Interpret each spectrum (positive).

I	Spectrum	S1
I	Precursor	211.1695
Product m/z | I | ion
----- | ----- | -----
55.055 | 0.57 | C4H7+
56.966 | 1.00 | 
67.055 | 0.56 | C5H7+
69.071 | 0.30 | C5H9+
79.055 | 0.43 | C6H7+
81.034 | 0.90 | C5H5O+
81.071 | 0.85 | C6H9+
83.050 | 0.53 | C5H7O+
83.086 | 0.44 | C6H11+
91.055 | 0.48 | C7H7+
93.070 | 0.39 | C7H9+
95.050 | 0.33 | C6H7O+
95.086 | 0.75 | C7H11+
97.992 | 0.24 | 
105.070 | 0.39 | C8H9+
107.086 | 0.23 | C8H11+
109.102 | 0.22 | C8H13+
119.086 | 0.51 | 
121.101 | 0.18 | C9H13+
133.101 | 0.32 | C10H13+
135.117 | 0.20 | C10H15+
137.060 | 0.30 | 
147.117 | 0.16 | C11H15+
157.101 | 0.16 | 
161.133 | 0.42 | C12H17+
175.112 | 0.18 | 
179.143 | 0.35 | C12H19O+
193.123 | 0.33 | 
Assignment: Ion formula probably C13H23O2+. This spectrum alone may not be enough to confirm it. (p = 0.83). Collision energy 27.5.

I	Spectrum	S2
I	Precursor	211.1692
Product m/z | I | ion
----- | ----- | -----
55.055 | 0.24 | C4H7+
67.055 | 0.38 | C5H7+
69.034 | 0.19 | C4H5O+
69.071 | 0.24 | C5H9+
81.034 | 0.15 | C5H5O+
81.071 | 0.37 | C6H9+
83.050 | 0.22 | C5H7O+
83.086 | 0.14 | C6H11+
91.055 | 0.67 | C7H7+
93.070 | 0.21 | C7H9+
95.050 | 0.14 | C6H7O+
95.086 | 0.54 | C7H11+
105.070 | 0.18 | C8H9+
107.086 | 0.28 | C8H11+
109.065 | 0.17 | C7H9O+
109.102 | 1.00 | C8H13+
119.086 | 0.31 | 
121.102 | 0.18 | C9H13+
123.081 | 0.21 | C8H11O+
123.117 | 0.15 | C9H15+
133.101 | 0.32 | C10H13+
135.117 | 0.56 | C10H15+
137.060 | 0.21 | 
137.096 | 0.25 | C9H13O+
151.149 | 0.15 | C11H19+
167.071 | 0.29 | 
175.148 | 0.29 | C13H19+
193.159 | 0.18 | C13H21O+
Assignment: Likely formula C13H22O2 ([M+H]+, ion C13H23O2+). (p = 0.80). Collision energy 27.5.

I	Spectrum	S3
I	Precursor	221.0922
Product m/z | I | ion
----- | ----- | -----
56.966 | 0.04 | 
73.029 | 0.04 | C3H5O2+
91.055 | 0.04 | C7H7+
94.066 | 0.04 | C6H8N+
97.029 | 0.04 | C5H5O2+
98.976 | 0.09 | 
104.107 | 0.75 | 
107.050 | 0.05 | C7H7O+
119.019 | 0.04 | 
130.065 | 0.73 | C9H8N+
132.045 | 0.41 | C8H6NO+
137.060 | 0.10 | C8H9O2+
147.044 | 0.04 | C9H7O2+
157.076 | 0.39 | C10H9N2+
158.060 | 0.81 | C10H8NO+
175.087 | 1.00 | C10H11N2O+
203.082 | 0.16 | C11H11N2O2+
204.065 | 0.06 | C11H10NO3+
221.093 | 0.20 | C11H13N2O3+ (precursor)
Assignment: Tentatively Oxindolylalanine, NC(CC1C(=O)Nc2ccccc21)C(=O)O (C11H12N2O3, [M+H]+). (p = 0.60). Collision energy 27.5.
Possible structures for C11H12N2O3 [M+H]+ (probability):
- Oxindolylalanine, NC(CC1C(=O)Nc2ccccc21)C(=O)O: 0.60
- O=C(O)C1CC2c3ccccc3NOC2N1: 0.04
- 2-(3-amino-2-oxo-3,4-dihydro-1H-quinolin-4-yl)acetic acid, NC1C(=O)Nc2ccccc2C1CC(=O)O: 0.04
- O=C(O)C1CC2(O)c3ccccc3NC2N1: 0.03
- something else: 0.29

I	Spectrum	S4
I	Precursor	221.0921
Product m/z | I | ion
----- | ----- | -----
130.065 | 0.53 | C9H8N+
132.045 | 0.39 | C8H6NO+
157.076 | 0.23 | C10H9N2+
158.060 | 0.73 | C10H8NO+
175.087 | 1.00 | C10H11N2O+
204.065 | 0.05 | C11H10NO3+
221.092 | 0.24 | C11H13N2O3+ (precursor)
Assignment: Tentatively Oxindolylalanine, NC(CC1C(=O)Nc2ccccc21)C(=O)O (C11H12N2O3, [M+H]+). Likely class: Indoles and derivatives. (p = 0.64). Collision energy 27.5.
Possible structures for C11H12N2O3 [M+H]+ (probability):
- Oxindolylalanine, NC(CC1C(=O)Nc2ccccc21)C(=O)O: 0.64
- O=C(O)C1CC2c3ccccc3NOC2N1: 0.04
- 2-(3-amino-2-oxo-3,4-dihydro-1H-quinolin-4-yl)acetic acid, NC1C(=O)Nc2ccccc2C1CC(=O)O: 0.04
- O=C(O)C1CC2(O)c3ccccc3NC2N1: 0.03
- something else: 0.25

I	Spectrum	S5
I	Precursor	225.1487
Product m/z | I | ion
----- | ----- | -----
55.055 | 0.34 | C4H7+
67.055 | 0.46 | C5H7+
69.071 | 0.15 | C5H9+
71.050 | 0.15 | C4H7O+
79.055 | 0.31 | C6H7+
81.034 | 0.18 | C5H5O+
81.071 | 0.57 | C6H9+
83.050 | 0.14 | C5H7O+
85.065 | 0.13 | C5H9O+
91.055 | 0.88 | C7H7+
93.070 | 0.24 | C7H9+
95.050 | 0.17 | C6H7O+
95.086 | 0.36 | C7H11+
97.065 | 0.23 | C6H9O+
105.070 | 0.31 | C8H9+
107.086 | 0.13 | C8H11+
109.065 | 0.16 | C7H9O+
119.049 | 0.67 | C8H7O+
119.086 | 0.18 | C9H11+
123.081 | 0.14 | C8H11O+
133.101 | 0.15 | C10H13+
147.044 | 0.56 | 
147.117 | 0.30 | C11H15+
175.039 | 0.80 | 
192.042 | 0.25 | 
197.154 | 0.24 | C12H21O2+
207.065 | 1.00 | 
225.148 | 0.51 | C13H21O3+ (precursor)
Assignment: Likely formula C13H20O3 ([M+H]+, ion C13H21O3+). (p = 0.74). Collision energy 27.5.

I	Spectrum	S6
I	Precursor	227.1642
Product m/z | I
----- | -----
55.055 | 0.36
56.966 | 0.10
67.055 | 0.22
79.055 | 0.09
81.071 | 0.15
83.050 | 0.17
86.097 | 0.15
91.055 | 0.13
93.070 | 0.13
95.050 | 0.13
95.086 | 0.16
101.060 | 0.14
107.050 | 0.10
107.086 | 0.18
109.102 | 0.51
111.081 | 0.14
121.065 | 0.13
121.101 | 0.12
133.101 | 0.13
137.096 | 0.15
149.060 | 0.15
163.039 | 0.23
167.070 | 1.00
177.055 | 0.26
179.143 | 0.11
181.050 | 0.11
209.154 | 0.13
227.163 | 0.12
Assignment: Losses from the precursor: H2O to 209.154. By mass alone: 137.096 C9H13O+, 121.101 C9H13+, 111.081 C7H11O+, 109.102 C8H13+, 107.086 C8H11+, 101.060 C5H9O2+, 95.086 C7H11+, 95.050 C6H7O+, 93.070 C7H9+, 79.055 C6H7+. Collision energy 27.5.

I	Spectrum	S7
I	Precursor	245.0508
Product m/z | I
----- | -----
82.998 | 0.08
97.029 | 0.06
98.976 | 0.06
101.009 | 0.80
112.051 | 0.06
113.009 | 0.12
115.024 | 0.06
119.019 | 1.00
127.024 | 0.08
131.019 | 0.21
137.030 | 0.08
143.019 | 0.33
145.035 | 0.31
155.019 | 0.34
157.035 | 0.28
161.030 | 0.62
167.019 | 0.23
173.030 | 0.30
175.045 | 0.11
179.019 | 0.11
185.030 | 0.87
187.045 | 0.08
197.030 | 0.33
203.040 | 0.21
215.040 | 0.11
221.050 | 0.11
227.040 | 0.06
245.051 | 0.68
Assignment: Losses from the precursor: CH2O to 215.040, C2H2O to 203.040, C2H4O2 to 185.030, C5H8O4 to 113.009. By mass alone: 112.051 C4H6N3O+. Collision energy 27.5.

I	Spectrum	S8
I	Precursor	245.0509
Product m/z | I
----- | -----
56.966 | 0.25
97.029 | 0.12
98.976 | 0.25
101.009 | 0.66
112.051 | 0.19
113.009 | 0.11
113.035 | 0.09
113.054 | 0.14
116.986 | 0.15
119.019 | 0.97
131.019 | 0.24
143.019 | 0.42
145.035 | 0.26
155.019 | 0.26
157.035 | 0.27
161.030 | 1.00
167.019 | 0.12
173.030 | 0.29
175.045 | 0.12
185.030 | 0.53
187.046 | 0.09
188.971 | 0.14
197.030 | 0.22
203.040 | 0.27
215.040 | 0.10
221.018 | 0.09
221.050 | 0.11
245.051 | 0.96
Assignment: Losses from the precursor: CH2O to 215.040, C2H2O to 203.040, C2H4O2 to 185.030, C5H8O4 to 113.009. By mass alone: 113.035 C4H5N2O2+, 112.051 C4H6N3O+. Collision energy 27.5.

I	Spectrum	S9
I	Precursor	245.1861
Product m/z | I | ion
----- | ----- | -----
86.097 | 1.00 | C5H12N+
Assignment: Tentatively Leucylleucine, CC(C)CC(N)C(=O)NC(CC(C)C)C(=O)O or a related isomer (C12H24N2O3, [M+H]+). Likely class: Carboxylic acids and derivatives. (p = 0.53). Collision energy 27.5.
Possible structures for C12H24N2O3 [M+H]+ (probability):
- Leucylleucine, CC(C)CC(N)C(=O)NC(CC(C)C)C(=O)O: 0.53
- H-Leu-Ile-OH, CCC(C)C(NC(=O)C(N)CC(C)C)C(=O)O: 0.07
- H-Ile-Leu-OH, CCC(C)C(N)C(=O)NC(CC(C)C)C(=O)O: 0.04
- something else: 0.36

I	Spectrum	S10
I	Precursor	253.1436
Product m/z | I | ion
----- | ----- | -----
55.019 | 0.11 | C3H3O+
55.055 | 0.08 | C4H7+
57.034 | 0.04 | C3H5O+
67.055 | 0.39 | C5H7+
69.071 | 0.11 | C5H9+
71.050 | 0.04 | C4H7O+
79.055 | 0.16 | C6H7+
81.034 | 0.06 | C5H5O+
81.071 | 0.39 | C6H9+
83.050 | 0.10 | C5H7O+
85.066 | 0.05 | C5H9O+
91.055 | 0.29 | C7H7+
93.070 | 0.11 | C7H9+
95.050 | 0.06 | C6H7O+
95.086 | 0.09 | C7H11+
97.065 | 0.04 | C6H9O+
98.985 | 0.83 | 
105.070 | 0.30 | C8H9+
107.086 | 0.23 | C8H11+
109.065 | 0.05 | C7H9O+
109.102 | 0.44 | C8H13+
119.086 | 0.04 | C9H11+
123.117 | 0.07 | C9H15+
133.101 | 0.50 | C10H13+
151.112 | 0.28 | C10H15O+
253.144 | 1.00 | C14H21O4+ (precursor)
Assignment: The ion is C14H21O4+. (p = 0.99). Collision energy 27.5.

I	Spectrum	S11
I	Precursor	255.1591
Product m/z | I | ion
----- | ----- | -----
55.055 | 0.29 | C4H7+
57.034 | 0.56 | C3H5O+
67.055 | 0.84 | C5H7+
69.071 | 0.27 | C5H9+
71.050 | 0.09 | C4H7O+
79.055 | 0.86 | C6H7+
81.034 | 0.11 | C5H5O+
81.071 | 0.41 | C6H9+
83.050 | 0.29 | C5H7O+
83.086 | 0.08 | C6H11+
91.055 | 0.30 | C7H7+
93.071 | 0.86 | C7H9+
95.050 | 0.09 | C6H7O+
95.086 | 0.16 | C7H11+
97.065 | 0.21 | C6H9O+
97.102 | 0.13 | C7H13+
98.985 | 0.14 | 
105.070 | 0.09 | C8H9+
107.086 | 0.57 | C8H11+
109.102 | 0.10 | C8H13+
117.070 | 0.08 | C9H9+
119.086 | 0.11 | C9H11+
121.102 | 0.14 | C9H13+
135.117 | 1.00 | C10H15+
145.101 | 0.19 | C11H13+
163.112 | 0.16 | C11H15O+
181.122 | 0.14 | C11H17O2+
255.159 | 0.57 | C14H23O4+ (precursor)
Assignment: Likely formula C14H22O4 ([M+H]+, ion C14H23O4+). (p = 0.72). Collision energy 27.5.

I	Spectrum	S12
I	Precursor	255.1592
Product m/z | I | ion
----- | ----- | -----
55.055 | 0.34 | C4H7+
57.034 | 0.54 | C3H5O+
67.055 | 0.88 | C5H7+
69.071 | 0.27 | C5H9+
71.050 | 0.09 | C4H7O+
79.055 | 0.87 | C6H7+
81.034 | 0.09 | C5H5O+
81.071 | 0.42 | C6H9+
83.050 | 0.30 | C5H7O+
83.086 | 0.07 | C6H11+
91.055 | 0.35 | C7H7+
93.071 | 0.94 | C7H9+
95.050 | 0.09 | C6H7O+
95.086 | 0.10 | C7H11+
97.065 | 0.28 | C6H9O+
97.102 | 0.15 | C7H13+
98.985 | 0.14 | 
105.070 | 0.10 | C8H9+
107.086 | 0.56 | C8H11+
109.102 | 0.13 | C8H13+
117.071 | 0.11 | C9H9+
119.086 | 0.12 | C9H11+
121.102 | 0.12 | C9H13+
135.117 | 1.00 | C10H15+
145.102 | 0.18 | C11H13+
163.112 | 0.14 | C11H15O+
181.123 | 0.14 | C11H17O2+
255.159 | 0.56 | C14H23O4+ (precursor)
Assignment: Likely formula C14H22O4 ([M+H]+, ion C14H23O4+). (p = 0.72). Collision energy 27.5.

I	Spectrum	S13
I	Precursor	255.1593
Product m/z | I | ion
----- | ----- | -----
55.055 | 0.32 | C4H7+
57.034 | 0.48 | C3H5O+
67.055 | 0.87 | C5H7+
69.071 | 0.31 | C5H9+
71.050 | 0.10 | C4H7O+
79.055 | 0.80 | C6H7+
81.034 | 0.14 | C5H5O+
81.071 | 0.43 | C6H9+
83.050 | 0.25 | C5H7O+
91.055 | 0.32 | C7H7+
93.071 | 0.86 | C7H9+
95.050 | 0.09 | C6H7O+
95.086 | 0.16 | C7H11+
97.065 | 0.24 | C6H9O+
97.102 | 0.17 | C7H13+
98.985 | 0.25 | 
105.070 | 0.09 | C8H9+
107.086 | 0.60 | C8H11+
109.102 | 0.11 | C8H13+
117.070 | 0.11 | C9H9+
119.086 | 0.13 | C9H11+
121.101 | 0.15 | C9H13+
133.101 | 0.08 | C10H13+
135.117 | 1.00 | C10H15+
145.101 | 0.21 | C11H13+
163.112 | 0.15 | C11H15O+
181.122 | 0.15 | C11H17O2+
255.156 | 0.49 | 
Assignment: Likely formula C14H22O4 ([M+H]+, ion C14H23O4+). (p = 0.72). Collision energy 27.5.

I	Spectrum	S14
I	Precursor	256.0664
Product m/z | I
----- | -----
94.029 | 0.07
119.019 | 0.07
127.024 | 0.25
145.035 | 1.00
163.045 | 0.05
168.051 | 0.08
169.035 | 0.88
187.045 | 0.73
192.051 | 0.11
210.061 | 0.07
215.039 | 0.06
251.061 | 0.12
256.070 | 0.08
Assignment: Losses from the precursor: CH2O2 + H2O to 192.051, C5H7NO3 to 127.024. By mass alone: 94.029 C5H4NO+. Collision energy 27.5.

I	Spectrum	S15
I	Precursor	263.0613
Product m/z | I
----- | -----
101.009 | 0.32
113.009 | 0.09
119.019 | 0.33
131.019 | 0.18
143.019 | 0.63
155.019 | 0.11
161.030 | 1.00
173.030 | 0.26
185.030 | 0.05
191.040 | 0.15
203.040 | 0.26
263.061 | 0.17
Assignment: Losses from the precursor: C2H4O2 to 203.040, C5H8O4 to 131.019, C6H10O5 to 101.009. Collision energy 27.5.

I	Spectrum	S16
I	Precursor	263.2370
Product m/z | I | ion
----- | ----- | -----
55.055 | 0.16 | C4H7+
57.071 | 0.11 | C4H9+
67.055 | 0.86 | C5H7+
69.071 | 0.18 | C5H9+
79.055 | 0.21 | C6H7+
81.071 | 1.00 | C6H9+
83.086 | 0.12 | C6H11+
91.055 | 0.17 | C7H7+
93.070 | 0.21 | C7H9+
95.086 | 0.82 | C7H11+
97.102 | 0.07 | C7H13+
105.070 | 0.11 | C8H9+
107.086 | 0.13 | C8H11+
109.102 | 0.43 | C8H13+
119.086 | 0.12 | C9H11+
121.102 | 0.15 | C9H13+
123.117 | 0.19 | C9H15+
133.101 | 0.12 | C10H13+
135.117 | 0.09 | C10H15+
137.133 | 0.08 | C10H17+
147.117 | 0.09 | C11H15+
149.133 | 0.09 | C11H17+
161.132 | 0.10 | C12H17+
163.148 | 0.07 | C12H19+
165.164 | 0.08 | C12H21+
175.148 | 0.07 | C13H19+
245.227 | 0.29 | C18H29+
263.237 | 0.70 | C18H31O+ (precursor)
Assignment: The ion is C18H31O+. Likely class: Fatty Acyls. (p = 1.00). Collision energy 27.5.

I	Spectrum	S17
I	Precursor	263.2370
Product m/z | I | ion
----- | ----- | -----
55.055 | 0.16 | C4H7+
57.071 | 0.12 | C4H9+
67.055 | 0.83 | C5H7+
69.071 | 0.17 | C5H9+
79.055 | 0.23 | C6H7+
81.071 | 1.00 | C6H9+
83.086 | 0.14 | C6H11+
91.055 | 0.16 | C7H7+
93.070 | 0.26 | C7H9+
95.086 | 0.85 | C7H11+
97.065 | 0.07 | C6H9O+
104.993 | 0.10 | 
105.070 | 0.13 | C8H9+
107.086 | 0.15 | C8H11+
109.102 | 0.47 | C8H13+
119.086 | 0.13 | C9H11+
121.102 | 0.17 | C9H13+
123.117 | 0.17 | C9H15+
133.101 | 0.14 | C10H13+
135.117 | 0.10 | C10H15+
147.117 | 0.11 | C11H15+
149.133 | 0.10 | C11H17+
161.133 | 0.10 | C12H17+
163.148 | 0.09 | C12H19+
165.164 | 0.08 | C12H21+
175.148 | 0.09 | C13H19+
245.226 | 0.33 | C18H29+
263.237 | 0.67 | C18H31O+ (precursor)
Assignment: The ion is C18H31O+. Likely class: Fatty Acyls. (p = 1.00). Collision energy 27.5.

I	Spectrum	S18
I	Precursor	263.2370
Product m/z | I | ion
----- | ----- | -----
55.055 | 0.15 | C4H7+
57.071 | 0.12 | C4H9+
67.055 | 0.87 | C5H7+
69.071 | 0.19 | C5H9+
79.055 | 0.21 | C6H7+
81.071 | 1.00 | C6H9+
83.086 | 0.14 | C6H11+
91.055 | 0.18 | C7H7+
93.071 | 0.23 | C7H9+
95.086 | 0.85 | C7H11+
97.065 | 0.07 | C6H9O+
105.071 | 0.12 | C8H9+
107.086 | 0.14 | C8H11+
109.102 | 0.42 | C8H13+
119.086 | 0.14 | C9H11+
121.101 | 0.15 | C9H13+
123.117 | 0.18 | C9H15+
133.101 | 0.13 | C10H13+
135.117 | 0.09 | C10H15+
137.132 | 0.07 | C10H17+
147.117 | 0.10 | C11H15+
149.133 | 0.08 | C11H17+
151.149 | 0.07 | C11H19+
161.133 | 0.09 | C12H17+
165.164 | 0.09 | C12H21+
175.148 | 0.08 | C13H19+
245.227 | 0.27 | C18H29+
263.237 | 0.61 | C18H31O+ (precursor)
Assignment: The ion is C18H31O+. Likely class: Fatty Acyls. (p = 1.00). Collision energy 27.5.

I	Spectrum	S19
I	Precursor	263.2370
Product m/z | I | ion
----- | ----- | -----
55.055 | 0.16 | C4H7+
57.071 | 0.12 | C4H9+
67.055 | 0.83 | C5H7+
69.071 | 0.18 | C5H9+
79.055 | 0.20 | C6H7+
81.071 | 1.00 | C6H9+
83.086 | 0.14 | C6H11+
91.055 | 0.20 | C7H7+
93.070 | 0.24 | C7H9+
95.086 | 0.83 | C7H11+
97.065 | 0.09 | C6H9O+
105.070 | 0.14 | C8H9+
107.086 | 0.13 | C8H11+
109.102 | 0.45 | C8H13+
119.086 | 0.11 | C9H11+
121.101 | 0.16 | C9H13+
123.117 | 0.18 | C9H15+
133.101 | 0.16 | C10H13+
135.117 | 0.10 | C10H15+
137.132 | 0.09 | C10H17+
147.117 | 0.11 | C11H15+
149.133 | 0.09 | C11H17+
161.132 | 0.11 | C12H17+
163.148 | 0.08 | C12H19+
165.164 | 0.09 | C12H21+
175.148 | 0.07 | C13H19+
245.227 | 0.31 | C18H29+
263.237 | 0.60 | C18H31O+ (precursor)
Assignment: The ion is C18H31O+. Likely class: Fatty Acyls. (p = 1.00). Collision energy 27.5.

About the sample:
Source given for the study: Phyllostachys edulis
Acquired on: Q Exactive
Dataset: Reference metabolome of Phyllostachys edulis, several tissues, redundant spectra removed
